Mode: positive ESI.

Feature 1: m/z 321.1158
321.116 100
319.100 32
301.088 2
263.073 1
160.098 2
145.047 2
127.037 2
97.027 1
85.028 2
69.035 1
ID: Candidate ion formulas, none certain: C11H22NaO9+ (score 0.33, explains 85%). Retention time: 17 s.

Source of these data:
Source given for the study: food metagenome
MS platform: maXis
Run details: food type: Borage; material: borage blue leaf; setting: food; method: C18 RP-UHPLC, positive mode, Bruker maXis Impact; extract: ethanol
Dataset: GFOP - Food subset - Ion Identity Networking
